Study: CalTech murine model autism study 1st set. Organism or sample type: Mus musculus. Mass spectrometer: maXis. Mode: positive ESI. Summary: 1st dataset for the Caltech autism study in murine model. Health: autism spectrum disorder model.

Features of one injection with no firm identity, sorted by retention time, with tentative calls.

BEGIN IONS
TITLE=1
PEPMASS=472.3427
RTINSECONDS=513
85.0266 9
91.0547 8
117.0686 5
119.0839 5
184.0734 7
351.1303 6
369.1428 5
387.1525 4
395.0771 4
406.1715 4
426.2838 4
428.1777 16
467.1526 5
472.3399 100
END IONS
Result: Low-mass fragments fit 117.0686 C9H9+, 91.0547 C7H7+. Often a marker: 91.0547 (benzyl or tropylium); isomers are possible. No formula scored well. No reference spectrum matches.

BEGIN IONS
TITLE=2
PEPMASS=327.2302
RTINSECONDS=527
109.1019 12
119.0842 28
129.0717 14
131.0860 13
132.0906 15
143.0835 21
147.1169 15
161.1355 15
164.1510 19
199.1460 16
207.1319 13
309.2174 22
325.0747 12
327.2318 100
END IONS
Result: Ion formula probably C22H31O2+.

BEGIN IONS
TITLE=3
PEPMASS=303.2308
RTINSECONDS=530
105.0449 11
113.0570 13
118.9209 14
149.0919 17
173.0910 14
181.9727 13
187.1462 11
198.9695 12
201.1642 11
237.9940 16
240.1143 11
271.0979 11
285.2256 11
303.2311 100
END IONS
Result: Ion formula probably C20H31O2+. Much of the strong signal is not assigned to this ion.

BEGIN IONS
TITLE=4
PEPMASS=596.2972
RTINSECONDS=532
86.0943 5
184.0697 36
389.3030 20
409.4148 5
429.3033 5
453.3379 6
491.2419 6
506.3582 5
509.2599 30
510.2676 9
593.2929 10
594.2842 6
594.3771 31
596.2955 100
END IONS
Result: Ion formula C28H48NNaO9P+; adduct and structure open. This ion alone may not settle the call.

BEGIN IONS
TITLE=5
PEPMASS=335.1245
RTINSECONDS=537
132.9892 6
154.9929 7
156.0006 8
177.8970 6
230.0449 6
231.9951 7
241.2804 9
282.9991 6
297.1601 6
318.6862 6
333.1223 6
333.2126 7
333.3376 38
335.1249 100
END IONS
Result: Ion formula C19H20NaO4+; adduct and structure open. This ion alone may not settle the call.

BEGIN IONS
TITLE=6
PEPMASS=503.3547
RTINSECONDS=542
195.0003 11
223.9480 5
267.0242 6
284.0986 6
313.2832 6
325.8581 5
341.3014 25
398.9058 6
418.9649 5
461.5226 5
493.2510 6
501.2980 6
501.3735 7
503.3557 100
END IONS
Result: Neutral losses: C6H10O5 to 341.3014. No formula scored well. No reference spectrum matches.

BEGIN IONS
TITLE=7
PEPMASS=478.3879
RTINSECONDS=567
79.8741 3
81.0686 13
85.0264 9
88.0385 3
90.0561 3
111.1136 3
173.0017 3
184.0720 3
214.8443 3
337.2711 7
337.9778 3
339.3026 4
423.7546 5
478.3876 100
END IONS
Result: Ion formula probably C29H52NO4+. This scan alone may not settle the call.

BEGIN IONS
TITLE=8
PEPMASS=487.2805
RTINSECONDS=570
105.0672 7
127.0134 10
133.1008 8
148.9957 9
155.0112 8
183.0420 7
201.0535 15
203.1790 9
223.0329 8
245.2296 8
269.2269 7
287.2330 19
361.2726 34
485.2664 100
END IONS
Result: Ion C25H44O7P+, likely [M+H]+ of C25H43O7P; structure open.

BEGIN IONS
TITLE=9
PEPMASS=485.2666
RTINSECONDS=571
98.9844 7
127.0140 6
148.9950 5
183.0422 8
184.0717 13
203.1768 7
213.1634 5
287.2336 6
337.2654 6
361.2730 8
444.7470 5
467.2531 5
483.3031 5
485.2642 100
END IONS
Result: Neutral losses: H2O to 467.2531. Formula candidates: C24H41N2O6S+, score 0.11. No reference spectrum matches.

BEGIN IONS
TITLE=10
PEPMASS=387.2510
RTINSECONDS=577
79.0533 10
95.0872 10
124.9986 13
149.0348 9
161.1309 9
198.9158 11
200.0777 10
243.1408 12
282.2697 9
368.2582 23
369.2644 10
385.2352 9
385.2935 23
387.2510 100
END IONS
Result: Low-mass fragments fit 161.1309 C12H17+, 79.0533 C6H7+. No formula scored well. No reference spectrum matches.

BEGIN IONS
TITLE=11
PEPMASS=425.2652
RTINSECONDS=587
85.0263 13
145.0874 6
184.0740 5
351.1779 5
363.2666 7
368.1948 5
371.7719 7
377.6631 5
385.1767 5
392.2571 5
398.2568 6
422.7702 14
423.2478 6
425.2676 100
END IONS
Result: No formula scored well. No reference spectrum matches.

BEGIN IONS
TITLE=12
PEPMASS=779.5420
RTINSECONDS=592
184.0714 10 C9H12O4+•
398.2582 5
401.2648 100
402.2694 22
END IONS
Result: Tentatively the lipid MG 20:4 (C23H38O4, [2M+Na]+). This ion alone may not settle the call. Estimated probability 0.53.

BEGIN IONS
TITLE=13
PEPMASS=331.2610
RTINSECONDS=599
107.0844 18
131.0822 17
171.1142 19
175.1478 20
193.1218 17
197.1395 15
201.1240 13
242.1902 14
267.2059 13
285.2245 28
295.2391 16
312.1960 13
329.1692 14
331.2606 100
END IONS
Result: Neutral losses: 2 H2O to 295.2391. Low-mass fragments fit 107.0844 C8H11+. No formula scored well. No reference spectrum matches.

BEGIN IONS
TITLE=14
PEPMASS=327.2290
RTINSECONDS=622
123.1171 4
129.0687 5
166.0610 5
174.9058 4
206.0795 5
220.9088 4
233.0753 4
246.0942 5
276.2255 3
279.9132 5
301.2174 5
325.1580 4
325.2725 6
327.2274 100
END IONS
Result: Ion formula C20H32NaO2+; adduct and structure open. This ion alone may not settle the call.

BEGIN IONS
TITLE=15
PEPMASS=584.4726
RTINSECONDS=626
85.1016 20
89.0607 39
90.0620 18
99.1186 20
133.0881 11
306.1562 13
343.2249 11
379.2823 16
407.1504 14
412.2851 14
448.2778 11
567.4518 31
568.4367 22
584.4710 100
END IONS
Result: Ion formula probably C30H66NO9+.

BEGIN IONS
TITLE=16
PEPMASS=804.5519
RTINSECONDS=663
86.0945 15
146.9814 39
184.0723 71 C5H15NO4P+
264.2658 8 C18H34N+
519.2595 9
603.5303 5 C39H71O4+
621.4833 15
622.4879 6
625.5287 10
745.4896 12
746.4832 13 C43H71O8P+•
749.5288 8 C43H76NO7P+•
802.5361 12
804.5511 100 C46H79NO8P+ (precursor)
END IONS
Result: Likely the lipid PC 38:7 (C46H78NO8P, [M+H]+). Estimated probability 0.82.

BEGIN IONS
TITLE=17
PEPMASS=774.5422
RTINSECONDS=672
184.0728 100 C5H15NO4P+
385.2741 58
386.2706 10
390.2793 14
391.2729 10
508.2822 16 C27H43NO6P+
633.5302 16 C40H74O3P+
719.4495 11
728.4724 14 C43H69O7P+•
771.5026 26
772.5118 13
772.5762 19
772.6136 18
774.5417 62 C45H77NO7P+ (precursor)
END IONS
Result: Ion formula probably C45H77NO7P+. Class: Glycerophospholipids. Estimated probability 0.87.

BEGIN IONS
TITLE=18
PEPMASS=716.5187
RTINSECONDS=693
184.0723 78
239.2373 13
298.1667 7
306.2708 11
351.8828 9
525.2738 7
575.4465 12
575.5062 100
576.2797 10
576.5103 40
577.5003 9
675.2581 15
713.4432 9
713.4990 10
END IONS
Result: Ion formula C39H75NO8P+; adduct and structure open.

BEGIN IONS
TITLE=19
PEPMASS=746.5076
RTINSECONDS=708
120.9631 9
164.0081 7 C2H8NNaO4P+
184.0725 100
601.5179 12 C39H69O4+
602.5184 22
603.5385 18
604.5319 9
605.5578 18
703.4704 15
704.4733 11 C39H70NaO7P+•
742.5552 7
743.5416 14
744.5838 26
746.5077 75 C41H74NNaO7P+ (precursor)
END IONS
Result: Ion formula probably C41H74NNaO7P+. Estimated probability 0.58.

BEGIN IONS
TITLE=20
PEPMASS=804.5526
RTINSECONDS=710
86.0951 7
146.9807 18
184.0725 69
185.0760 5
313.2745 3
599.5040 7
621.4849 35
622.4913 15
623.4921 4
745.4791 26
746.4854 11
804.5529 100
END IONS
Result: Neutral losses: C3H9N to 745.4791. Low-mass fragments fit 86.0951 C5H12N+. No formula scored well. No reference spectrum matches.

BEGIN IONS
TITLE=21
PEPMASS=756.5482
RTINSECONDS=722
86.0956 5 C5H12N+
124.9990 5 C2H6O4P+
146.9808 27
184.0724 100 C5H15NO4P+
185.0749 6
549.4847 5 C35H65O4+
571.4705 9
573.4826 6 C37H65O4+
695.4579 11
696.4634 6
697.4787 9 C39H70O8P+ (C3H9N lost)
753.5505 6
754.5355 48
756.5502 41 C42H79NO8P+ (precursor)
END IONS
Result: Ion C42H79NO8P+, likely [M+H]+ of C42H78NO8P; structure open. Class: Glycerophospholipids. Estimated probability 0.86.

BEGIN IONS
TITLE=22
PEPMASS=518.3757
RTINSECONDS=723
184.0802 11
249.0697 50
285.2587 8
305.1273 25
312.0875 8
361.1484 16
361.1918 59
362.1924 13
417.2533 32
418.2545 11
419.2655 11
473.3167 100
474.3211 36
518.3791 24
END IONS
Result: Neutral losses: C2H7N to 473.3167. No formula scored well. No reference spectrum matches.

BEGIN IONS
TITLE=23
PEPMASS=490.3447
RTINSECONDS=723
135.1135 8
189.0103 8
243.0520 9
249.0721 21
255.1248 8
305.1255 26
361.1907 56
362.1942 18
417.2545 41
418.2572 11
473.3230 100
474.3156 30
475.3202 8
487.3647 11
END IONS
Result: Ion formula probably C29H49NO3P+. This scan alone may not settle the call.

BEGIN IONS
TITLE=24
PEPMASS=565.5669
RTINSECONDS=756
281.2945 19 C18H37N2+
282.2773 100 C18H36NO+
283.2817 15
299.3010 14
300.3069 5
309.3267 10
310.3089 92 C20H40NO+
311.3124 23
327.3337 22 C20H43N2O+
328.3433 6
547.5478 5
562.5245 18
565.5644 90 C36H73N2O2+ (precursor)
END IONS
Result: [M+H]+ of C36H72N2O2; probably N-[2-(hexadecanoylamino)ethyl]octadecanamide, CCCCCCCCCCCCCCCCCC(=O)NCCNC(=O)CCCCCCCCCCCCCCC or a near isomer. Class: Fatty Acyls. This scan alone may not settle the call. Estimated probability 0.74.
Possible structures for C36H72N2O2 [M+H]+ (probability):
- N-[2-(hexadecanoylamino)ethyl]octadecanamide, CCCCCCCCCCCCCCCCCC(=O)NCCNC(=O)CCCCCCCCCCCCCCC, p=0.74
- none of these, p=0.26

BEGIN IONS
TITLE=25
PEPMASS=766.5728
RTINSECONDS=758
101.0683 4
184.0728 100 C5H15NO4P+
185.0765 7
762.5991 9
763.6064 13
766.5737 21 C44H81NO7P+ (precursor)
END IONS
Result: Ion formula C44H81NO7P+; adduct and structure open. Class: Glycerophospholipids. This scan alone may not settle the call. Estimated probability 0.92.

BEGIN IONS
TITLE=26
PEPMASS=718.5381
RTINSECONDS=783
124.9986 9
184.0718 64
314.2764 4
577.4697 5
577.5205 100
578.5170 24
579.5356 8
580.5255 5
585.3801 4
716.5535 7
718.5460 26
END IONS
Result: Ion formula C39H77NO8P+; adduct and structure open.

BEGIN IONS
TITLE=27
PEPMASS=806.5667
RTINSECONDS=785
86.0939 8
146.9802 47
184.0728 100 C5H15NO4P+
603.5297 16 C39H71O4+
605.5611 7
623.5023 28
624.5042 9
625.5172 19
627.5283 19 C41H71O4+
747.4852 19 C43H72O8P+ (C3H9N lost)
749.5182 14
750.5234 9
751.5239 16 C43H76O8P+ (C3H5N lost)
806.5695 72 C46H81NO8P+ (precursor)
END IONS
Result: Ion C46H81NO8P+, likely [M+H]+ of C46H80NO8P; structure open. Class: Glycerophospholipids. Estimated probability 0.82.

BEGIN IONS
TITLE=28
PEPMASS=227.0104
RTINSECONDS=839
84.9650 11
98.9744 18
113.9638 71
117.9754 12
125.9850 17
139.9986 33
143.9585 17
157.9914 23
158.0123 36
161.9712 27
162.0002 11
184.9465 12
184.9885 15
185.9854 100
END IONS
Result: Formula candidates: C8H7N2O4S+, score 0.35. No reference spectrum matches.

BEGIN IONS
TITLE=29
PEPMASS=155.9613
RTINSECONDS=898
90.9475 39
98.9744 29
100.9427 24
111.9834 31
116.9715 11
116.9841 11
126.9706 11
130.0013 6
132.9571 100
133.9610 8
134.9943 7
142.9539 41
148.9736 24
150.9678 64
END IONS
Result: Likely inorganic or metal-containing ion. Estimated probability 0.80.

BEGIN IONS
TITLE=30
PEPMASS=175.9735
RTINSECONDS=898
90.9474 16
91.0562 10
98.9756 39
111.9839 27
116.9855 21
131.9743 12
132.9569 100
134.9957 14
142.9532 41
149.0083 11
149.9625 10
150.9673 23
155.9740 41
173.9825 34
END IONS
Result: No formula scored well. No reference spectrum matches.

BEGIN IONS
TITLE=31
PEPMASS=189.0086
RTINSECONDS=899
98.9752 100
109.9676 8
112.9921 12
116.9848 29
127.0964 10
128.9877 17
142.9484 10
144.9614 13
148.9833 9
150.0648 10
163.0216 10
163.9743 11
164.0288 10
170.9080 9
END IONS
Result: Neutral losses: C2H4O2 to 128.9877. No formula scored well. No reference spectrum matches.
